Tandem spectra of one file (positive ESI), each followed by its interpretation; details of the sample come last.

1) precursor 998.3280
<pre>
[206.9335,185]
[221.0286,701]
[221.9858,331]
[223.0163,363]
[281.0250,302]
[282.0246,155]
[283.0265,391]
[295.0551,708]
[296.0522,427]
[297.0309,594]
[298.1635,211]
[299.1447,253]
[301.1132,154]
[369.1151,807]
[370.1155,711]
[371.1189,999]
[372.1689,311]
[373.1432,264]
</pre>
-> Reads as siloxane background ion. A better scan would help confirm this. Eluted at 68.2 min.

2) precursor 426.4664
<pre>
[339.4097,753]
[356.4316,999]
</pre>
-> The ion is C28H60NO+. A better scan would help confirm this. Some main peaks are unassigned, so the spectrum may be mixed. Eluted at 68.2 min.

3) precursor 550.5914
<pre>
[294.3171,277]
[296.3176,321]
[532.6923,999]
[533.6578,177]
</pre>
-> The ion is C37H76NO+. A better scan would help confirm this. Eluted at 68.3 min.

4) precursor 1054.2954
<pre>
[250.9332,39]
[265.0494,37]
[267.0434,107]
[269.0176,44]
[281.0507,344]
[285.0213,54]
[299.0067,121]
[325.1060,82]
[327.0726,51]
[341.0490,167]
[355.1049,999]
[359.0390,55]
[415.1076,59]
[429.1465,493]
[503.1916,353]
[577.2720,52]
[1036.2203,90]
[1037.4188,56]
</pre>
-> Reads as siloxane background ion. A better scan would help confirm this. Eluted at 68.3 min.

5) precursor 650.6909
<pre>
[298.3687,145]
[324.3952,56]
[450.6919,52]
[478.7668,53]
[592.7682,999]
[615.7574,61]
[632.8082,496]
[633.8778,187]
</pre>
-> Reads as inorganic or metal-containing ion. Eluted at 68.5 min.

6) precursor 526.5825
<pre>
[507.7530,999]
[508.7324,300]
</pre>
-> Reads as inorganic or metal-containing ion. A better scan would help confirm this. Eluted at 68.5 min.

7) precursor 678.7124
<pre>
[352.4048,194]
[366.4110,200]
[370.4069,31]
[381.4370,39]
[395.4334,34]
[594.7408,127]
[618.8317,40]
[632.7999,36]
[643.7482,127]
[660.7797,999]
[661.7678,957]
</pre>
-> Reads as inorganic or metal-containing ion. Eluted at 68.6 min.

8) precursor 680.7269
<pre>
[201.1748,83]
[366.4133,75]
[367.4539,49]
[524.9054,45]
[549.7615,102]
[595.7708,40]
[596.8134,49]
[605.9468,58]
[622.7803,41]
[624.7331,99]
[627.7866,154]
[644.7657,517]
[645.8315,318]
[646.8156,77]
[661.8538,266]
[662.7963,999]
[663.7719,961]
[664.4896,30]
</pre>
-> Reads as inorganic or metal-containing ion. Eluted at 68.7 min.

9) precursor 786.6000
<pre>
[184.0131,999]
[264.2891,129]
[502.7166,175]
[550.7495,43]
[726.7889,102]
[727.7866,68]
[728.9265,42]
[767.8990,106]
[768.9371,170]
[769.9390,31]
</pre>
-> Tentative composition C44H85NO8P+. Eluted at 68.8 min.

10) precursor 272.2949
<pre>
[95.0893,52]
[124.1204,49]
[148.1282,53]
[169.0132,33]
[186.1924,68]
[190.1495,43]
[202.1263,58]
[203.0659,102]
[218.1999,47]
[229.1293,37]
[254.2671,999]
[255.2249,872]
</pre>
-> Tentative composition C17H38NO+. A better scan would help confirm this. Some main peaks are unassigned, so the spectrum may be mixed. Eluted at 68.8 min.

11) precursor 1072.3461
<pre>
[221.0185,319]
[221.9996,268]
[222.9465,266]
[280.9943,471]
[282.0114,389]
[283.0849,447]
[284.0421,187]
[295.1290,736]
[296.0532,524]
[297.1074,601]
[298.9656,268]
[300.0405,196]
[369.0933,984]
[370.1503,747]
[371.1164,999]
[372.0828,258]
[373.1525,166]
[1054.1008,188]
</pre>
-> Reads as siloxane background ion. A better scan would help confirm this. Eluted at 68.9 min.

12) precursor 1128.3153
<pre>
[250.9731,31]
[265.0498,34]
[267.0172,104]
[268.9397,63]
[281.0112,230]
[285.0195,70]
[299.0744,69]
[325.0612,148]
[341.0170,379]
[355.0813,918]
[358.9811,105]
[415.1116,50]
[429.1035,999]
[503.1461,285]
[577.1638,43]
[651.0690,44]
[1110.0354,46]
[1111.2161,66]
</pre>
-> Reads as siloxane background ion. A better scan would help confirm this. Eluted at 69.0 min.

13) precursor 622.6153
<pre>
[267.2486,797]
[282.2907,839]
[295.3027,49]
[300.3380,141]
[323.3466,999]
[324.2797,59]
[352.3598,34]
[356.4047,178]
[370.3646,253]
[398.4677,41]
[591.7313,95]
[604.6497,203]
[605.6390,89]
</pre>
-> Tentative composition C40H80NO3+. A better scan would help confirm this. Eluted at 69.0 min.

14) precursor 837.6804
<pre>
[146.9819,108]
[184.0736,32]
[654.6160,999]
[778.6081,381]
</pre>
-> Probably SM 42:1;O2, C47H95N2O6P, as [M+Na]+. Eluted at 69.1 min.
Assigned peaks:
  146.9819 C2H5NaO4P+
  778.6081 C44H86NNaO6P+ (loss of C3H9N)

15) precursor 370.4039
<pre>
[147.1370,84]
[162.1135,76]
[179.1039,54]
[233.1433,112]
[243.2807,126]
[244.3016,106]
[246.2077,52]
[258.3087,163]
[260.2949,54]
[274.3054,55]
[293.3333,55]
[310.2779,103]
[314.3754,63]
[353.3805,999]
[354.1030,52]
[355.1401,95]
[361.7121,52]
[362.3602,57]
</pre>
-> Tentative composition C24H52NO+. A better scan would help confirm this. Eluted at 69.2 min.

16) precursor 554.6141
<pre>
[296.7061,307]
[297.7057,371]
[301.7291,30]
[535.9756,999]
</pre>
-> Reads as inorganic or metal-containing ion. Eluted at 69.2 min.

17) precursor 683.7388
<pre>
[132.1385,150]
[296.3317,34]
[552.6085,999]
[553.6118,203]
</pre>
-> Reads as inorganic or metal-containing ion. Eluted at 69.3 min.

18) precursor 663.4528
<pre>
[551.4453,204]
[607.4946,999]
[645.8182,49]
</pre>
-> The ion is C42H64O4P+. A better scan would help confirm this. Some main peaks are unassigned, so the spectrum may be mixed. Eluted at 69.3 min.

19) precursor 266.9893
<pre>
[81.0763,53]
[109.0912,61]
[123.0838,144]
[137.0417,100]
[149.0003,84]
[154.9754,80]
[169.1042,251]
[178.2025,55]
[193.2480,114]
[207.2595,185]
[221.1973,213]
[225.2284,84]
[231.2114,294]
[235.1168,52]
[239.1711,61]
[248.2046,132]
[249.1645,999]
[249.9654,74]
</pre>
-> Reads as inorganic or metal-containing ion. A better scan would help confirm this. Eluted at 69.3 min.

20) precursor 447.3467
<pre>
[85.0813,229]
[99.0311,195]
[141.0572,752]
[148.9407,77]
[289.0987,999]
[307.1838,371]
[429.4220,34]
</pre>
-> Tentative composition C28H47O4+. A better scan would help confirm this. Some main peaks are unassigned, so the spectrum may be mixed. Eluted at 69.4 min.

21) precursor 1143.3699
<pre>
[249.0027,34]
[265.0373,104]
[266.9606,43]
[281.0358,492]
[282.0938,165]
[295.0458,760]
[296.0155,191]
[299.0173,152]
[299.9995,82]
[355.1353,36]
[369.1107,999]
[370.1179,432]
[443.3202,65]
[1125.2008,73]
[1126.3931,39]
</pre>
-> Reads as siloxane background ion. A better scan would help confirm this. Eluted at 69.4 min.

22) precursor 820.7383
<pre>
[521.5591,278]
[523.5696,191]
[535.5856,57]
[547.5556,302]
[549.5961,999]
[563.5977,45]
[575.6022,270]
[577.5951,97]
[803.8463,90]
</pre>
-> The ion is C51H98NO6+. A better scan would help confirm this. Eluted at 69.9 min.
Assigned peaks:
  549.5961 C38H77O+

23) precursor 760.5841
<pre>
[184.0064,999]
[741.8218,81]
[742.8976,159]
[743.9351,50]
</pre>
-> Tentative composition C42H83NO8P+. Eluted at 69.9 min.

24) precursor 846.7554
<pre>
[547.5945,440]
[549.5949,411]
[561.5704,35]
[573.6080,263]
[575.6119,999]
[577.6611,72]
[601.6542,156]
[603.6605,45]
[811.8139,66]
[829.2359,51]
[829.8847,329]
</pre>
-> Tentative composition C53H100NO6+. Eluted at 69.9 min.
Assigned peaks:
  549.5949 C38H77O+
  575.6119 C40H79O+

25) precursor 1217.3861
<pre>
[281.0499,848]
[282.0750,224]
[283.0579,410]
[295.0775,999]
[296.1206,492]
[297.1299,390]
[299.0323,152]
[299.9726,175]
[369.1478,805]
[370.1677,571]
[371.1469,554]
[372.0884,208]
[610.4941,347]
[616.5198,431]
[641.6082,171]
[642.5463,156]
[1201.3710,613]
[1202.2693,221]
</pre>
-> Reads as siloxane background ion. A better scan would help confirm this. Eluted at 70.0 min.

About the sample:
Source: Homo sapiens
Mass spectrometer: LTQ Orbitrap Velos
Study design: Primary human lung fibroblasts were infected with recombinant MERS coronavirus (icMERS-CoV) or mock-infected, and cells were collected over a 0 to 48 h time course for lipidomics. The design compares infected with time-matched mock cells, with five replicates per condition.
Run details: material: primary lung fibroblasts; method: lipidomics LC-MS/MS, positive mode, HSS T3, LTQ Orbitrap Velos; time: 0 h; treatment: icMERS-CoV infection
Data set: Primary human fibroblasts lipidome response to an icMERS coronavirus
